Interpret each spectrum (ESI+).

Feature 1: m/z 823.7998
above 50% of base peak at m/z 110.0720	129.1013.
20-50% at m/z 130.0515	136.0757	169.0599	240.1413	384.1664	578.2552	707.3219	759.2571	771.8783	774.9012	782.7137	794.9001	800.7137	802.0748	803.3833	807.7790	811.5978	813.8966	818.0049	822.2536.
Not annotated. The spectrum may be mixed. It comes off at 13.5 min. CE 15.

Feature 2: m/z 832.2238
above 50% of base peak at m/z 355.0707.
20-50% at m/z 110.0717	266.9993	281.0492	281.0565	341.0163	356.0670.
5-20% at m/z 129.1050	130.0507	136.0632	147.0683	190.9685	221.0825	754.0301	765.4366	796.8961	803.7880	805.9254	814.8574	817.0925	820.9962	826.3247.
By mass alone: 130.0507 C5H8NO3+, 110.0717 C5H8N3+. The spectrum may be mixed. It comes off at 13.5 min. CE 15.

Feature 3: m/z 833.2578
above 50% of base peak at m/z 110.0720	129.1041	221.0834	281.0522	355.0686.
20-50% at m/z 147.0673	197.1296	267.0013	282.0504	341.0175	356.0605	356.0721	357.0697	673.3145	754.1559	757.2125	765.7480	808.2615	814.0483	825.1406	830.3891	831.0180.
No annotation. The spectrum may be mixed. It comes off at 13.6 min. CE 15.

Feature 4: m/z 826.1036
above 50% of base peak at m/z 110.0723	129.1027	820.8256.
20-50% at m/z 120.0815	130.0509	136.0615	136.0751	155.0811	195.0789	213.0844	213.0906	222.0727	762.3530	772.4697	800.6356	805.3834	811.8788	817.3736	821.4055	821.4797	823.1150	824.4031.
By mass alone: 130.0509 C5H8NO3+, 129.1027 C6H13N2O+, 120.0815 C8H10N+. The spectrum may be mixed. It comes off at 13.6 min. CE 15.

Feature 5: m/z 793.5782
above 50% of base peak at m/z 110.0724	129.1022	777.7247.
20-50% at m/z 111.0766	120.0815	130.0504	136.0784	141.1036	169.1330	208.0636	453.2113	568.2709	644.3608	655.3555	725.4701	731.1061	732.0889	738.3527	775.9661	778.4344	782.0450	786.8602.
By mass alone: 130.0504 C5H8NO3+, 120.0815 C8H10N+. The spectrum may be mixed. It comes off at 13.6 min. CE 15.

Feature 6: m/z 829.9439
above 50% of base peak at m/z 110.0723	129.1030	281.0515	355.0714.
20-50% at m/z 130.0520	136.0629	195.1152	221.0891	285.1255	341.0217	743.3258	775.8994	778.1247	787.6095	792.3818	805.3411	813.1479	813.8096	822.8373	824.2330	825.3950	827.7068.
By mass alone: 129.1030 C6H13N2O+. The spectrum may be mixed. It comes off at 13.6 min. CE 15.

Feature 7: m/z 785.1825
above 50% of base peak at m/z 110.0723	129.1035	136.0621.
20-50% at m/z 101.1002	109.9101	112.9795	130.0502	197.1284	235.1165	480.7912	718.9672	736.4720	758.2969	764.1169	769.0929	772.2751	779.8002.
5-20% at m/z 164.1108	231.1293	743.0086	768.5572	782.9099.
By mass alone: 136.0621 C5H6N5+, 130.0502 C5H8NO3+. The spectrum may be mixed. It comes off at 13.7 min. CE 15.

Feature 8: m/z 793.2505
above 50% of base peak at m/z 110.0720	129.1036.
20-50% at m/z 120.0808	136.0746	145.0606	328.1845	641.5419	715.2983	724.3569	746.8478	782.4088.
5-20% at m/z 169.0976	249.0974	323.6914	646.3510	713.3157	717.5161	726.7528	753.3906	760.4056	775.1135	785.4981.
By mass alone: 145.0606 C5H9N2O3+, 120.0808 C8H10N+. The spectrum may be mixed. It comes off at 13.7 min. CE 15.

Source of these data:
Instrument: Waters SYNAPT G2-S
